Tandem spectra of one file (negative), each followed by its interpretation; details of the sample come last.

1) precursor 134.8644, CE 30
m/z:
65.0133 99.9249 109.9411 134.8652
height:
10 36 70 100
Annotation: Reads as inorganic or metal-containing ion. (p = 0.80) The spectrum may be mixed. Eluted at 12.4 min.

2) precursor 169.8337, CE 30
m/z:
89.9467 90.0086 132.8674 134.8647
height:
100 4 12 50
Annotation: Reads as inorganic or metal-containing ion. (p = 0.80) The spectrum may be mixed. Eluted at 12.2 min.

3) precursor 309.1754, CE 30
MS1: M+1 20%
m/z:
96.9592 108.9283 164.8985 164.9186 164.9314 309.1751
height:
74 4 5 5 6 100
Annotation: Formula candidates: C14H29O5S-, score 0.14. Eluted at 12.0 min.

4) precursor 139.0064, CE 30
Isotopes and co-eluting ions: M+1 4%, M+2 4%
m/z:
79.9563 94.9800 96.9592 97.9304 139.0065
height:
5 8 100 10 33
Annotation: Ion C3H7O4S-, likely [M-H]- of C3H8O4S; structure open. (p = 0.85). Eluted at 12.4 min.
Fragment ions: 94.9800 CH3O3S- (C2H4O lost); 96.9592 HO4S- (C3H6 lost); 139.0065 precursor
Chance of each structure for C3H8O4S [M-H]-: propan-2-yl hydrogen sulfate, CC(C)OS(=O)(=O)O: 0.24; propyl hydrogen sulfate, CCCOS(=O)(=O)O: 0.21; 2-hydroxypropane-1-sulfonic acid, CC(O)CS(=O)(=O)O: 0.05; other: 0.50

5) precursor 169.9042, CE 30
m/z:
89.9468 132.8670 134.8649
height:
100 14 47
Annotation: Reads as inorganic or metal-containing ion. (p = 0.80) The spectrum may be mixed. Eluted at 12.4 min.

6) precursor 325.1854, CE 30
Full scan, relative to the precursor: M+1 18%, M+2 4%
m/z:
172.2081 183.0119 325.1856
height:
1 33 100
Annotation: Formula candidates: C18H29O3S-, score 0.30. Eluted at 12.0 min.

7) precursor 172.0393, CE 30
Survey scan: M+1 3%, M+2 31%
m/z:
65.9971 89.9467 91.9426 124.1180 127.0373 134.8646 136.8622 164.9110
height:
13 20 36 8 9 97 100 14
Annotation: Reads as inorganic or metal-containing ion. (p = 0.80). Eluted at 12.3 min.

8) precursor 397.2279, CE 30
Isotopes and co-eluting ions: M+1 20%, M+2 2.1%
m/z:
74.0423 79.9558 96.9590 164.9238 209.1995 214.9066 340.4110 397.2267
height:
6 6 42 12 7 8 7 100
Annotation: Ion formula probably C18H37O7S-. This scan alone may not settle the call. Eluted at 12.1 min.

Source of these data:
Source: Homo sapiens
MS platform: Thermo Q Exactive Orbitrap
Preparation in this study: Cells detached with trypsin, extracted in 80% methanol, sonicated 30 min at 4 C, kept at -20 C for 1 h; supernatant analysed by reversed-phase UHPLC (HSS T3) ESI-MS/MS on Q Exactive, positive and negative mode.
Time: 24 h
Treatment: normoxia (control)
Material: cultured cells
Strain: T24 bladder cancer cell line
Method: negative mode, reversed phase
Dataset: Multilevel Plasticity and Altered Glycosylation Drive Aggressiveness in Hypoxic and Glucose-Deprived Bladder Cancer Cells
